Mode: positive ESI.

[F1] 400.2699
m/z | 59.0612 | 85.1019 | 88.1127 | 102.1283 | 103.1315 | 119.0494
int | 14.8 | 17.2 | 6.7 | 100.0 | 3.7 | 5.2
Fragments with one fitting formula: 102.1283 C6H16N+, 88.1127 C5H14N+, 85.1019 C6H13+, 59.0612 C2H7N2+. No confident formula. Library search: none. tR 114 s.

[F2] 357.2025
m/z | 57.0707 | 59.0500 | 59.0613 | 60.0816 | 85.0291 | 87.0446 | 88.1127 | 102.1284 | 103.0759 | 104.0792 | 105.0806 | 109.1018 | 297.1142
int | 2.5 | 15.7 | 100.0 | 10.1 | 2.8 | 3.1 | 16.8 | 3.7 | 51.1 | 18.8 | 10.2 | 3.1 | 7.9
Tentative composition C22H29O4+. This scan alone may not settle the call. Some main peaks are unassigned, so the spectrum may be mixed. tR 115 s.

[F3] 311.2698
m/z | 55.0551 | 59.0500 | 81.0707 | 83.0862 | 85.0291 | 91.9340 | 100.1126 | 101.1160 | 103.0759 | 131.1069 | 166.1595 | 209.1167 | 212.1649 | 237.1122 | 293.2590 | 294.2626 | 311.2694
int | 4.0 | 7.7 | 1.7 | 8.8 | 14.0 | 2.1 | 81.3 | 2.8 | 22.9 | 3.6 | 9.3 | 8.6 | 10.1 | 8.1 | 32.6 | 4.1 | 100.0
annotation | C4H7+ | C3H7O+ | - | C6H11+ | C4H5O2+ | - | C6H14N+ | - | C5H11O2+ | C7H15O2+ | C11H20N+ | - | C12H22NO2+ (C6H13N lost) | - | C18H33N2O+ (H2O lost) | - | precursor
Tentative composition C18H35N2O2+. tR 115 s.
Ranked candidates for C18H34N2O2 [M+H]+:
  1,8-diazacycloicosane-9,20-dione, O=C1CCCCCCCCCCC(=O)NCCCCCCN1, p=41%
  other, p=59%

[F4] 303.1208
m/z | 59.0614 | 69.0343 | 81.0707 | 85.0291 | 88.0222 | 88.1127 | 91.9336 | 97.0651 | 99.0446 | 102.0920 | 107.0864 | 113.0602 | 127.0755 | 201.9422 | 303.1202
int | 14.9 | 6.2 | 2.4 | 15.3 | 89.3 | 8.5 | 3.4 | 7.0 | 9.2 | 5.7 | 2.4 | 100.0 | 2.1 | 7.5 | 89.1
annotation | - | C4H5O+ | - | C4H5O2+ | - | - | - | C6H9O+ | C5H7O2+ | - | - | C6H9O2+ | - | - | precursor
Tentative composition C15H20NaO5+. Another ion of the same compound would help confirm this. tR 115 s.

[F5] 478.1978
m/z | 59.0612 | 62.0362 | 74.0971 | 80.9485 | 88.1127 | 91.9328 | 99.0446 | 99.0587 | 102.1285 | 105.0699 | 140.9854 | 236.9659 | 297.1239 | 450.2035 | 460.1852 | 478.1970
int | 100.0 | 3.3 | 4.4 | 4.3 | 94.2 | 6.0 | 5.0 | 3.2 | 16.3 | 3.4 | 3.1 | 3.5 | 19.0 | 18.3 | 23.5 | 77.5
Losses from the precursor: CO to 450.2035. Fragments with one fitting formula: 102.1285 C6H16N+, 88.1127 C5H14N+, 59.0612 C2H7N2+. Candidate ion formulas, none certain: C26H28N3O6+ 0.39. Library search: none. tR 116 s.

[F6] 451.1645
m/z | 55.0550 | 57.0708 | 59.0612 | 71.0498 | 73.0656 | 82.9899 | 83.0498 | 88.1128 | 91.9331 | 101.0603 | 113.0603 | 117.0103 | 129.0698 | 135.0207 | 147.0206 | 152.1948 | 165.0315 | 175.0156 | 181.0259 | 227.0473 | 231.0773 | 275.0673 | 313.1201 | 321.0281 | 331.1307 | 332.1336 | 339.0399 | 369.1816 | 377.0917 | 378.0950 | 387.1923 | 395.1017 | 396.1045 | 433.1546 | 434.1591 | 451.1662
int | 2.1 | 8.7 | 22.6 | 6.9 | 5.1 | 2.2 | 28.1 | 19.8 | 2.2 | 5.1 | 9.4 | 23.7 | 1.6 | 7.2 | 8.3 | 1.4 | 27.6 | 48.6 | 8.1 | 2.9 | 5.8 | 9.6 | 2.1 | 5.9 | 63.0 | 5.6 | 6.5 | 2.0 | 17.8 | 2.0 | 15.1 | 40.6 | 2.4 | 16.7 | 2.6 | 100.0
annotation | - | C4H9+ | - | C4H7O+ | C4H9O+ | - | C5H7O+ | - | - | C5H9O2+ | C6H9O2+ | - | - | C4H8O3P+ | C5H8O3P+ | - | C5H10O4P+ | C6H8O4P+ | C5H10O5P+ | C10H12O4P+ | C10H16O4P+ | - | - | C11H15O7P2+ | - | - | C11H17O8P2+ | - | C15H23O7P2+ (C4H10O lost) | - | - | C15H25O8P2+ (C4H8 lost) | - | C19H31O7P2+ (H2O lost) | - | precursor
Tentative composition C19H33O8P2+. tR 116 s.

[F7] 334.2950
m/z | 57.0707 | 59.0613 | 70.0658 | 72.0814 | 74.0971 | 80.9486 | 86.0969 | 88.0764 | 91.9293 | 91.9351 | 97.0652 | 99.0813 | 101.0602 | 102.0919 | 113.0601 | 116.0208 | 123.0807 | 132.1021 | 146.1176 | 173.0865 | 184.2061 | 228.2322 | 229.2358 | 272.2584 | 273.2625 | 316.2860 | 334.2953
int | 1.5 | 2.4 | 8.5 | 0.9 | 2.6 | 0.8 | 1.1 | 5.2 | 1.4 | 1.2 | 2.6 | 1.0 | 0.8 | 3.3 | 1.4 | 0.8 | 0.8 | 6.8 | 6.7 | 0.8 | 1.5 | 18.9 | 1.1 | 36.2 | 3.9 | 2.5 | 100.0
annotation | C4H9+ | - | C4H8N+ | - | C4H12N+ | - | - | C4H10NO+ | - | - | C6H9O+ | - | - | C5H12NO+ | - | - | - | C6H14NO2+ | C7H16NO2+ | - | C12H26N+ | C14H30NO+ | - | C16H34NO2+ (C2H6O2 lost) | - | C18H38NO3+ (H2O lost) | precursor
Tentatively 2-[2-[decyl-[2-(2-hydroxyethoxy)ethyl]amino]ethoxy]ethanol, CCCCCCCCCCN(CCOCCO)CCOCCO or a related isomer (C18H39NO4, [M+H]+). Likely class: Organonitrogen compounds. tR 117 s.
Ranked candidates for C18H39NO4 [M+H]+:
  2-[2-[decyl-[2-(2-hydroxyethoxy)ethyl]amino]ethoxy]ethanol, CCCCCCCCCCN(CCOCCO)CCOCCO, p=63%
  other, p=37%

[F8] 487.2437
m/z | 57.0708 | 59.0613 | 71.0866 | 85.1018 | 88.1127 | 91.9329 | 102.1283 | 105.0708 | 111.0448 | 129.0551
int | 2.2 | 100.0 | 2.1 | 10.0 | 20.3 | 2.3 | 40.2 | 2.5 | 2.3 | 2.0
Tentative composition C26H40KO6+. Another ion of the same compound would help confirm this. Some main peaks are unassigned, so the spectrum may be mixed. tR 117 s.

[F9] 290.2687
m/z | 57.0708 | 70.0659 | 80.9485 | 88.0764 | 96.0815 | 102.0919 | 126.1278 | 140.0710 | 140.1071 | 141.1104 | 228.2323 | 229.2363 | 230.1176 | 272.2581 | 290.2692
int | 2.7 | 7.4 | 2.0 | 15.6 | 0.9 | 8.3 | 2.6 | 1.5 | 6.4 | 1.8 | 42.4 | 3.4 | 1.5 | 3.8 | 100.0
annotation | C4H9+ | C4H8N+ | - | C4H10NO+ | - | C5H12NO+ | C8H16N+ | - | C8H14NO+ | - | C14H30NO+ (C2H6O2 lost) | - | - | C16H34NO2+ (H2O lost) | precursor
Tentatively 2-[decyl-[2-(2-hydroxyethoxy)ethyl]amino]ethanol, CCCCCCCCCCN(CCO)CCOCCO or a related isomer (C16H35NO3, [M+H]+). Likely class: Organonitrogen compounds. tR 117 s.
Ranked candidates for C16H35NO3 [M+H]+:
  2-[decyl-[2-(2-hydroxyethoxy)ethyl]amino]ethanol, CCCCCCCCCCN(CCO)CCOCCO, p=67%
  other, p=33%

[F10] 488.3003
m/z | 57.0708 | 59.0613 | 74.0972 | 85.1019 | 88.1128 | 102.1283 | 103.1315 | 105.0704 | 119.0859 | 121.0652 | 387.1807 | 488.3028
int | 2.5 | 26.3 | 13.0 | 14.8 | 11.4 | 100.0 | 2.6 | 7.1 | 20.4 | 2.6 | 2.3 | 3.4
annotation | - | - | C4H12N+ | C6H13+ | C5H14N+ | C6H16N+ | - | C8H9+ | C9H11+ | - | - | precursor
Tentatively glycocholic acid, CC(CCC(=O)NCC(=O)O)C1CCC2C3C(O)CC4CC(O)CCC4(C)C3CC(O)C12C (C26H43NO6, [M+Na]+). Another ion of the same compound would help confirm this. tR 118 s.

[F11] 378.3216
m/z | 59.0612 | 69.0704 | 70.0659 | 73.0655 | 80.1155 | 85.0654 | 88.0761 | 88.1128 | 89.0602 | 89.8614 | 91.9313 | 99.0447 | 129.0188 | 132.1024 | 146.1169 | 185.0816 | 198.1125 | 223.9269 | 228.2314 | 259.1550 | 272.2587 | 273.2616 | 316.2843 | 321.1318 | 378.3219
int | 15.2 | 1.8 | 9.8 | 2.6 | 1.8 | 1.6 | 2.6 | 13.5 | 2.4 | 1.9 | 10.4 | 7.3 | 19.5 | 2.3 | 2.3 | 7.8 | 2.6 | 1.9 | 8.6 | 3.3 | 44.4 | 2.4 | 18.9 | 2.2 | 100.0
annotation | - | - | C4H8N+ | C4H9O+ | - | - | C4H10NO+ | C5H14N+ | - | - | - | C5H7O2+ | - | C6H14NO2+ | C7H16NO2+ | - | - | - | C14H30NO+ | - | C16H34NO2+ | - | C18H38NO3+ (C2H6O2 lost) | - | precursor
[M+H]+ of C20H43NO5; probably CCCCCCCCCCN(CCOCCO)CCOCCOCCO or a near isomer. Likely class: Organonitrogen compounds. tR 118 s.
Ranked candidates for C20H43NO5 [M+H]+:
  CCCCCCCCCCN(CCOCCO)CCOCCOCCO, p=74%
  other, p=26%

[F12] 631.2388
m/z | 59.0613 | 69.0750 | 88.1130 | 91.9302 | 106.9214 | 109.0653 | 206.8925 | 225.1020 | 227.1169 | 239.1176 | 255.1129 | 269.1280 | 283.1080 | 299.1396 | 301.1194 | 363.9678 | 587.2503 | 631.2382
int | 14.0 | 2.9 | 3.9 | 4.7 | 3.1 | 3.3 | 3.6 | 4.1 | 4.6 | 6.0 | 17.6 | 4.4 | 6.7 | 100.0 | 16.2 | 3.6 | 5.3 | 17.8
annotation | C2H7N2+ | - | - | - | - | - | - | C14H13N2O+ | - | C15H15N2O+ | C15H15N2O2+ | - | - | - | C16H17N2O4+ | - | C32H35N4O7+ (CO2 lost) | precursor
Likely formula C33H34N4O9 ([M+H]+, ion C33H35N4O9+). This scan alone may not settle the call. tR 118 s.

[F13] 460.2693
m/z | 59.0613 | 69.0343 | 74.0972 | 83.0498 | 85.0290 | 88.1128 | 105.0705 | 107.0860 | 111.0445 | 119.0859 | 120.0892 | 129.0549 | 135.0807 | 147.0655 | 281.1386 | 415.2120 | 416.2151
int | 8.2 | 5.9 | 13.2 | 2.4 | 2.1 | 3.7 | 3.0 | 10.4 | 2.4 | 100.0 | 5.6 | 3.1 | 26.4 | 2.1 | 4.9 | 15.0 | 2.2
Losses from the precursor: C2H7N to 415.2120. Fragments with one fitting formula: 74.0972 C4H12N+, 59.0613 C2H7N2+. No confident formula. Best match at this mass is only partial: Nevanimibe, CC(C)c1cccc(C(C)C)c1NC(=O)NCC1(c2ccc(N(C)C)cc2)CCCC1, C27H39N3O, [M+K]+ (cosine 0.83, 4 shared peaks). tR 119 s.

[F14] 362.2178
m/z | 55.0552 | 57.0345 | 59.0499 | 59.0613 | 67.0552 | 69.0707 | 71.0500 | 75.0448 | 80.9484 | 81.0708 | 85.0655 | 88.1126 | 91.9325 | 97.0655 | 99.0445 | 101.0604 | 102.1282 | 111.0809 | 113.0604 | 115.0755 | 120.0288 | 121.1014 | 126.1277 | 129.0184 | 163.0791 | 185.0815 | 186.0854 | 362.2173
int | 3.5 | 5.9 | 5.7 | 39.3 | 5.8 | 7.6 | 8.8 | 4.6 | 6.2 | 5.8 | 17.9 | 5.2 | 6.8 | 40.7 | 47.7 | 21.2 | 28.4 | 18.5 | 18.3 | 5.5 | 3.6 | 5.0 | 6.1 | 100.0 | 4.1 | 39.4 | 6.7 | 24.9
annotation | - | C3H5O+ | C3H7O+ | - | C5H7+ | C5H9+ | C4H7O+ | C3H7O2+ | - | C6H9+ | C5H9O+ | - | - | C6H9O+ | C5H7O2+ | C5H9O2+ | - | C7H11O+ | C6H9O2+ | C6H11O2+ | - | C9H13+ | - | C5H5O4+ | - | C9H13O4+ | - | precursor
Tentative composition C17H32NO7+. tR 120 s.

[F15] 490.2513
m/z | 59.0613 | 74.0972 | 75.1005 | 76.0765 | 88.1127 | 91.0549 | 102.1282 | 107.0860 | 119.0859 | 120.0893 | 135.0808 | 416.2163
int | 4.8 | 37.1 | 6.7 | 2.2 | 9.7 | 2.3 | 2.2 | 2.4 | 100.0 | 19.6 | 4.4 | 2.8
Fragments with one fitting formula: 88.1127 C5H14N+, 74.0972 C4H12N+. No confident formula. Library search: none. tR 122 s.

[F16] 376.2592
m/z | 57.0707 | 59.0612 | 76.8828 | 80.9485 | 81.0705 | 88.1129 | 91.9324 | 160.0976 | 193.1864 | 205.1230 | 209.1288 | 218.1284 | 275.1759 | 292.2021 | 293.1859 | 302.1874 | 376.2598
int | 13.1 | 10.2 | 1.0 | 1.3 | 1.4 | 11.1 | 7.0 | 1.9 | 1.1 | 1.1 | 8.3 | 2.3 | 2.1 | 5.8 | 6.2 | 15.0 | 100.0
annotation | C4H9+ | C2H7N2+ | - | - | C6H9+ | C5H14N+ | - | C7H14NO3+ | - | C13H17O2+ | C11H17N2O2+ | C12H16N3O+ | C16H23N2O2+ | C16H26N3O2+ (C5H8O lost) | C16H25N2O3+ (C5H9N lost) | C17H24N3O2+ (C4H10O lost) | precursor
Tentatively CC(C)(C)C(=O)Nc1cc(NC(=O)C(C)(C)C)cc(NC(=O)C(C)(C)C)c1 (C21H33N3O3, [M+H]+). Likely class: Benzene and substituted derivatives. tR 122 s.
Ranked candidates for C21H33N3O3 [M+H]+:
  CC(C)(C)C(=O)Nc1cc(NC(=O)C(C)(C)C)cc(NC(=O)C(C)(C)C)c1, p=64%
  CC(C)(C)C(=O)Nc1cccc(NC(=O)C(C)(C)C)c1NC(=O)C(C)(C)C, p=4%
  N-[3,5-bis(2-methylbutanoylamino)phenyl]-2-methylbutanamide, CCC(C)C(=O)Nc1cc(NC(=O)C(C)CC)cc(NC(=O)C(C)CC)c1, p=4%
  CC(C)CC(=O)Nc1cc(NC(=O)C(C)(C)C)cc(NC(=O)C(C)(C)C)c1, p=3%
  other, p=25%

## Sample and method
Organism or sample type: Homo sapiens
Mass spectrometer: Q-Exactive
Preparation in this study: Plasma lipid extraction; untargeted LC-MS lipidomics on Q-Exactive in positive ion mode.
Material: plasma
Clinical group: early-stage lung cancer
Method: positive mode LC-MS, Q-Exactive
Study: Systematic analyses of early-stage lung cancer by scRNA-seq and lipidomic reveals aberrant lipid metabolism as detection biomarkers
